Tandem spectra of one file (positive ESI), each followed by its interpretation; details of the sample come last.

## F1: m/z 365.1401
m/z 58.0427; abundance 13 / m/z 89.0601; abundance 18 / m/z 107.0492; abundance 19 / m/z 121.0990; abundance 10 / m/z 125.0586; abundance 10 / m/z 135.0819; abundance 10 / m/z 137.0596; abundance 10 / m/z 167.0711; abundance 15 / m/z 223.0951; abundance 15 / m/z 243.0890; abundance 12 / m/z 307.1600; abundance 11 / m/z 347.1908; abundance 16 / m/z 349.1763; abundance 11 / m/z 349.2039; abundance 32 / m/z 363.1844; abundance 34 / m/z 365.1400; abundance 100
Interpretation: Ion formula probably C20H22NaO5+. This scan alone may not settle the call. (p = 0.74). RT 3.6 min.
Annotated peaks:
107.0492 C7H7O+
135.0819 C9H11O+
137.0596 C8H9O2+
167.0711 C9H11O3+ loss of C11H11NaO2
365.1400 C20H22NaO5+ precursor

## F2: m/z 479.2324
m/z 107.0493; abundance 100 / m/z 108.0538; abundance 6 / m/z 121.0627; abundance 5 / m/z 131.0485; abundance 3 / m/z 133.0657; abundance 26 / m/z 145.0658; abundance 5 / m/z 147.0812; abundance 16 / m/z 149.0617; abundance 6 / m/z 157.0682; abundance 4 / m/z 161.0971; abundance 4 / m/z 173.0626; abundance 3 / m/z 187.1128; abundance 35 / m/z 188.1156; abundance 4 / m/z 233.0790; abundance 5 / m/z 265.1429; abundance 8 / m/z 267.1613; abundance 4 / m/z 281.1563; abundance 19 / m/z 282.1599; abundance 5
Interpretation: Ion C25H35O9+, likely [M+H]+ of C25H34O9; structure open. (p = 0.98). RT 3.6 min.
Possible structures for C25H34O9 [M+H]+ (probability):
OCC1OC(OC(CCc2ccc(O)cc2)CC(O)CCc2ccc(O)cc2)C(O)C(O)C1O (0.23)
other (0.77)
Annotated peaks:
107.0493 C7H7O+
133.0657 C9H9O+
145.0658 C10H9O+
147.0812 C10H11O+
149.0617 C9H9O2+
161.0971 C11H13O+
187.1128 C13H15O+
233.0790 C13H13O4+
265.1429 C15H21O4+
281.1563 C19H21O2+ loss of C6H14O7

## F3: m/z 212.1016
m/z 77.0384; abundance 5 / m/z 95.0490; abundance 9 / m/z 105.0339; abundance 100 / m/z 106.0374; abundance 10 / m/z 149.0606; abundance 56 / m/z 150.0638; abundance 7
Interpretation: [M+H]+ of C11H14O4; best candidate, uncertain: 2-(2-Hydroxyethoxy)ethyl benzoate, O=C(OCCOCCO)c1ccccc1. Likely class: Benzene and substituted derivatives. The selected precursor is its M+1 isotope peak. (p = 0.62). RT 3.7 min.

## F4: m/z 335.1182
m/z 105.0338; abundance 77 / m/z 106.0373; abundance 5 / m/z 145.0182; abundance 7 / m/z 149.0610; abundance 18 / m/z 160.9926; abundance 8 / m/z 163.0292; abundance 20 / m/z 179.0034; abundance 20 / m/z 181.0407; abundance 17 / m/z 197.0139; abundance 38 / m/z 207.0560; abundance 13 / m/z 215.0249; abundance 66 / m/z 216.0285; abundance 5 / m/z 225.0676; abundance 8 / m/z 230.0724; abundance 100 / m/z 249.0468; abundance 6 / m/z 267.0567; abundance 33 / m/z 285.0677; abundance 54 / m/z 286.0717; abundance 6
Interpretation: Mass differences fit C5H8 to 267.0567. Tentative formulas, best first: C15H19N4O3S+ 0.48. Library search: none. RT 3.7 min.

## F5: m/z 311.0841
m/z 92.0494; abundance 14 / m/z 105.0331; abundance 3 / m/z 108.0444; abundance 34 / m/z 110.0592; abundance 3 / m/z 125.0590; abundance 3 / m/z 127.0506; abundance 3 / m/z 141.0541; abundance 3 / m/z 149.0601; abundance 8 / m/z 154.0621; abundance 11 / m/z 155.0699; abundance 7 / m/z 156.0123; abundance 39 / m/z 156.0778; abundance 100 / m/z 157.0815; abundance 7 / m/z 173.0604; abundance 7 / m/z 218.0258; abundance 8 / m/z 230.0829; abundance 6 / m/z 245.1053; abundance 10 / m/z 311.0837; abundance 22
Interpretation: [M+H]+ of C12H14N4O4S; best candidate, uncertain: Sulfadimethoxine, COc1cc(NS(=O)(=O)c2ccc(N)cc2)nc(OC)n1. This scan alone may not settle the call. (p = 0.63). RT 3.8 min.
Possible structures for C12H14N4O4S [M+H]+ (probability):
Sulfadimethoxine, COc1cc(NS(=O)(=O)c2ccc(N)cc2)nc(OC)n1 (0.63)
sulphamoprine, COc1cc(OC)nc(NS(=O)(=O)c2ccc(N)cc2)n1 (0.07)
Sulfadoxine, COc1ncnc(NS(=O)(=O)c2ccc(N)cc2)c1OC (0.04)
other (0.26)
Annotated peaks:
92.0494 C6H6N+
108.0444 C6H6NO+
149.0601 C9H9O2+ loss of C3H6N4O2S
154.0621 C6H8N3O2+ loss of C6H7NO2S
155.0699 C8H11O3+ loss of C4H4N4OS
156.0123 C6H6NO2S+ loss of C6H9N3O2
156.0778 C6H10N3O2+ loss of C6H5NO2S
245.1053 C12H13N4O2+ loss of H2O2S
311.0837 C12H15N4O4S+ precursor

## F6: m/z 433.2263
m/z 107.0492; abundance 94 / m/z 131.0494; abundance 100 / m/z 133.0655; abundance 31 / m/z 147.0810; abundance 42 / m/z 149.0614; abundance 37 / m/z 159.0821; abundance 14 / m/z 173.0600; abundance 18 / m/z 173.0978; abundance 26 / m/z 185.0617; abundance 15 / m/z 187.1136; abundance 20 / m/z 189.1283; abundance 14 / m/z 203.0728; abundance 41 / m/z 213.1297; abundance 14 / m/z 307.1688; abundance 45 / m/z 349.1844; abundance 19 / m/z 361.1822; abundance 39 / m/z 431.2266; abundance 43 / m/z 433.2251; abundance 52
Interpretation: Ion formula probably C24H33O7+. This scan alone may not settle the call. (p = 0.71). RT 4.1 min.
Annotated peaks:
107.0492 C7H7O+
131.0494 C9H7O+
133.0655 C9H9O+
147.0810 C10H11O+
149.0614 C9H9O2+
159.0821 C11H11O+
173.0600 C11H9O2+
173.0978 C12H13O+
185.0617 C12H9O2+
187.1136 C13H15O+
189.1283 C13H17O+
203.0728 C12H11O3+
213.1297 C15H17O+
307.1688 C21H23O2+ loss of C3H10O5
349.1844 C23H25O3+ loss of CH8O4
361.1822 C24H25O3+ loss of H8O4
433.2251 C24H33O7+ precursor

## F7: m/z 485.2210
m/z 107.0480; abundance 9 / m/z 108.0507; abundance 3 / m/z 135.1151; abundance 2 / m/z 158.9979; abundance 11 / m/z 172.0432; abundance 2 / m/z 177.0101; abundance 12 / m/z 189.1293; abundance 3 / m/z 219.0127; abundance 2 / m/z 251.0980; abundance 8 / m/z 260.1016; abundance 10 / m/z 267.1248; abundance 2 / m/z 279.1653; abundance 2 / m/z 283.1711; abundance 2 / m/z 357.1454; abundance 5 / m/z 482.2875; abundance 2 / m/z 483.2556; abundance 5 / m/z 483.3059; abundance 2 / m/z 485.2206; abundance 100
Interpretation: Ion formula probably C25H34NaO8+. RT 4.2 min.

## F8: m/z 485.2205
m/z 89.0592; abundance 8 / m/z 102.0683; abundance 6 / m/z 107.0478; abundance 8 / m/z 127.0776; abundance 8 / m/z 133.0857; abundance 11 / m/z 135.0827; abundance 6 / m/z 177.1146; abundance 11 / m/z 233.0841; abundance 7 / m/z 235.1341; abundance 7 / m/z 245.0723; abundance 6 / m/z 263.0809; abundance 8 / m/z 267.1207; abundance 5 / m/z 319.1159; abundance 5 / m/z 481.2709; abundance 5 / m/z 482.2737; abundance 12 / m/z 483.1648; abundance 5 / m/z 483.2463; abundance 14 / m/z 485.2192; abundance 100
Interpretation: Ion formula probably C25H34NaO8+. Another ion of the same compound would help confirm this. RT 4.3 min.

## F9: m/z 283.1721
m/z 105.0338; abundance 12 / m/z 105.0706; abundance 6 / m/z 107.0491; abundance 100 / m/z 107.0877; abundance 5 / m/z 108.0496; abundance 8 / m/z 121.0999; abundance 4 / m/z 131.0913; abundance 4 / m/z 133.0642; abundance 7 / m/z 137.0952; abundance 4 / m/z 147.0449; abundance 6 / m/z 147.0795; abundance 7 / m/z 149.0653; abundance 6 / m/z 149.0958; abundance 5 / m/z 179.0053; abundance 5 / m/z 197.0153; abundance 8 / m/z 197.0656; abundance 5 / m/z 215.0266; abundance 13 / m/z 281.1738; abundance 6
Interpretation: Ion formula probably C19H23O2+. This scan alone may not settle the call. (p = 0.73). RT 4.3 min.
Annotated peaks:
105.0338 C7H5O+ loss of C12H18O
105.0706 C8H9+ loss of C11H14O2
107.0491 C7H7O+ loss of C12H16O
121.0999 C9H13+ loss of C10H10O2
133.0642 C9H9O+ loss of C10H14O
137.0952 C9H13O+ loss of C10H10O
147.0449 C9H7O2+ loss of C10H16
147.0795 C10H11O+ loss of C9H12O
149.0958 C10H13O+ loss of C9H10O

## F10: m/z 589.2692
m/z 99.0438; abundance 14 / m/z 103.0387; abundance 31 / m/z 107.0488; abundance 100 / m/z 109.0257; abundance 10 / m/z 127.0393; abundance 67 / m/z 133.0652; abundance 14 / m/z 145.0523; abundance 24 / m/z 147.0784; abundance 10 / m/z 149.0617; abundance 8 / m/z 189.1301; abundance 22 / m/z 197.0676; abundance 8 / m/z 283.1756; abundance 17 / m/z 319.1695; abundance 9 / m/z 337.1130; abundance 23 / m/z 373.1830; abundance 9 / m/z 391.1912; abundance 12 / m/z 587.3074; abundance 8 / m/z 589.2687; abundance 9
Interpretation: Ion formula C31H41O11+; adduct and structure open. This scan alone may not settle the call. (p = 0.90). RT 4.4 min.
Annotated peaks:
99.0438 C5H7O2+
103.0387 C4H7O3+
107.0488 C7H7O+
127.0393 C6H7O3+
133.0652 C9H9O+
149.0617 C9H9O2+
197.0676 C6H13O7+
283.1756 C12H27O7+
319.1695 C22H23O2+
337.1130 C13H21O10+
373.1830 C18H29O8+
391.1912 C25H27O4+ loss of C6H14O7
589.2687 C31H41O11+ precursor

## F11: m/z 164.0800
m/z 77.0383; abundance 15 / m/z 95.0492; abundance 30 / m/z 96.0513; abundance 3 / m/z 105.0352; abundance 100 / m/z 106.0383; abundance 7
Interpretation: Ion formula C10H11O2+; adduct and structure open. The selected precursor is its M+1 isotope peak. (p = 0.94). RT 4.4 min.

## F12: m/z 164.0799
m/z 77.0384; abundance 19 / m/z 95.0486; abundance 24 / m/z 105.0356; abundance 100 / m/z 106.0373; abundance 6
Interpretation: Ion formula C10H11O2+; adduct and structure open. The selected precursor is its M+1 isotope peak. (p = 0.94). RT 4.4 min.

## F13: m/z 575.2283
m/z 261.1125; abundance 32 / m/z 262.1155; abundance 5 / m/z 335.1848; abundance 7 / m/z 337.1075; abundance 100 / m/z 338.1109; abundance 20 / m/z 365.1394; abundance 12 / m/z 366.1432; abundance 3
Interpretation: Ion formula probably C31H36NaO9+. (p = 0.60). RT 4.5 min.

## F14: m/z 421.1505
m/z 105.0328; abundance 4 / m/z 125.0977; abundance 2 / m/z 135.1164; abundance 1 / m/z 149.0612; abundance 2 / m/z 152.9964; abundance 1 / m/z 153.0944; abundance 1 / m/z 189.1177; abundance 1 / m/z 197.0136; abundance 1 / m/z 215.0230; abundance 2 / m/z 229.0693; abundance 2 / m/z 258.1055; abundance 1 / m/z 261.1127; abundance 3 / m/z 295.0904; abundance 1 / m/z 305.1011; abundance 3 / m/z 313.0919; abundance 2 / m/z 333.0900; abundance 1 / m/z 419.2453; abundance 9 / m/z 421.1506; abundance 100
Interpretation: Ion formula probably C19H26NaO9+. This scan alone may not settle the call. (p = 0.72). RT 4.5 min.
Annotated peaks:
125.0977 C8H13O+
149.0612 C9H9O2+
421.1506 C19H26NaO9+ precursor

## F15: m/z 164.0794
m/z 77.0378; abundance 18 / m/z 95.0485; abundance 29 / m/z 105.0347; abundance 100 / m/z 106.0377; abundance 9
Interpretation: Ion C10H11O2+, likely [M+H]+ of C10H10O2; structure open. The selected precursor is its M+1 isotope peak. (p = 0.87). RT 4.6 min.

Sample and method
Species: Homo sapiens
Acquired on: maXis
Preparation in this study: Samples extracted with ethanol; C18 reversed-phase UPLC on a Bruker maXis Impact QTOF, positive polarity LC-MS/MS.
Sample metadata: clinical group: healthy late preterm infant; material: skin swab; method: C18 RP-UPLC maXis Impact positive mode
